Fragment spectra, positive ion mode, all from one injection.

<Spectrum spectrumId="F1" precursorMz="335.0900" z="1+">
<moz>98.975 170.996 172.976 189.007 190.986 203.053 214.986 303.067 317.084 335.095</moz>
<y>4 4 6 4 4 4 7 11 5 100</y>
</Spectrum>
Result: Reads as metal adduct ion. Observed at 0.3 min.

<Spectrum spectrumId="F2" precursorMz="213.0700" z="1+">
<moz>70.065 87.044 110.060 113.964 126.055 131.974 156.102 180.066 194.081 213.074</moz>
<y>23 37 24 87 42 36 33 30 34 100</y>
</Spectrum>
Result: Small ions: 87.044 C4H7O2+, 70.065 C4H8N+. Often a marker: 70.065 (proline immonium); isomers are possible. Candidate ion formulas, none certain: C9H13N2O2S+, score 0.13. Observed at 0.4 min.

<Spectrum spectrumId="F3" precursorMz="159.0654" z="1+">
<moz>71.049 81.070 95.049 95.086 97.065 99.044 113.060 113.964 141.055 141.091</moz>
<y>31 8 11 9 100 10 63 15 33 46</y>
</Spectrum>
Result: Likely formula C7H10O4 ([M+H]+, ion C7H11O4+). Observed at 0.8 min.
Assigned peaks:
- 71.049: C4H7O+ (loss of C3H4O3)
- 81.070: C6H9+ (loss of CH2O4)
- 95.049: C6H7O+ (loss of CH2O2 + H2O)
- 97.065: C6H9O+ (loss of CH2O3)
- 99.044: C5H7O2+ (loss of C2H4O2)
- 113.060: C6H9O2+ (loss of CH2O2)
- 141.055: C7H9O3+ (loss of H2O)

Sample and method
Species: Homo sapiens
Acquired on: Q Exactive
Material: arm skin swab
Extract: ethanol-water (9:1)
Method: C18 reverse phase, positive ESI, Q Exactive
Time: day 4
Accession: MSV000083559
